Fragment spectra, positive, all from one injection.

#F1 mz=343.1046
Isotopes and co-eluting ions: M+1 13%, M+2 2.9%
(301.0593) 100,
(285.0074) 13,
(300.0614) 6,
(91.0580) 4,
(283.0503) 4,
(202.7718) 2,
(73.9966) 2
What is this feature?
Candidate ion formulas, none certain: C17H19N4S2+, score 0.09. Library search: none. Retention time: 2.0 min.

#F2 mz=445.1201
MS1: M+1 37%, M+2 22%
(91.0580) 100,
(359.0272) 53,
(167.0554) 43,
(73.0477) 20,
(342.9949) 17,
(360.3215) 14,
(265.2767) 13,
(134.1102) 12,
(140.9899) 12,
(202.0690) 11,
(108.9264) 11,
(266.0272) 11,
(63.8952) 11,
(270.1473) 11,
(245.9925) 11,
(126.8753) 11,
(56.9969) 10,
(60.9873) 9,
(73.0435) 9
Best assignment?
Tentatively alacepril, CC(=O)SCC(C)C(=O)N1CCCC1C(=O)NC(Cc1ccccc1)C(=O)O or a related isomer (C20H26N2O5S, [M+K]+). Retention time: 4.3 min.

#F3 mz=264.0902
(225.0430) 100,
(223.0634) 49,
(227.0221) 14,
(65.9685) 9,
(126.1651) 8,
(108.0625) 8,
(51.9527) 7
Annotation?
Reads as siloxane background ion. Retention time: 5.0 min.

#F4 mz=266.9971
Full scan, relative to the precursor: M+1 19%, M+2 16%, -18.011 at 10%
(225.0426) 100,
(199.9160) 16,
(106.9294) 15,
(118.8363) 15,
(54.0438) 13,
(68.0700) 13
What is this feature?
Reads as siloxane background ion. A better scan would help confirm this. Retention time: 2.3 min.

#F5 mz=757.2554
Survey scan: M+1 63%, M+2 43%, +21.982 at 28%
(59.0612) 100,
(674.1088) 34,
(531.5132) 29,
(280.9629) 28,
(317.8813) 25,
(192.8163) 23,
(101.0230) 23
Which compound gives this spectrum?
No formula scored well. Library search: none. Retention time: 2.8 min.

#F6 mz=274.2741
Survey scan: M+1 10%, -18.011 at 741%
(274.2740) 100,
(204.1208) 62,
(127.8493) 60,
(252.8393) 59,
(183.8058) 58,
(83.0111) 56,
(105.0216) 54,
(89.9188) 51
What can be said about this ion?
Best ion formula, uncertain: C16H36NO2+. This ion alone may not settle the call. Some main peaks are unassigned, so the spectrum may be mixed. Retention time: 2.8 min.

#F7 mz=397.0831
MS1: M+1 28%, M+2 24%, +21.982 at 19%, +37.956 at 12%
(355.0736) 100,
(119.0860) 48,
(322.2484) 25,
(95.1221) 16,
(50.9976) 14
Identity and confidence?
Reads as siloxane background ion. A better scan would help confirm this. Retention time: 0.7 min.

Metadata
Species: Homo sapiens
Instrument: Thermo Scientific Q Exactive Orbitrap
This injection: method: lipidomics positive mode; treatment: intracerebroventricular transplantation of allogeneic neural stem cells; material: cerebrospinal fluid; clinical group: secondary progressive multiple sclerosis; time: 6 months after transplantation; time group: FU6
Title: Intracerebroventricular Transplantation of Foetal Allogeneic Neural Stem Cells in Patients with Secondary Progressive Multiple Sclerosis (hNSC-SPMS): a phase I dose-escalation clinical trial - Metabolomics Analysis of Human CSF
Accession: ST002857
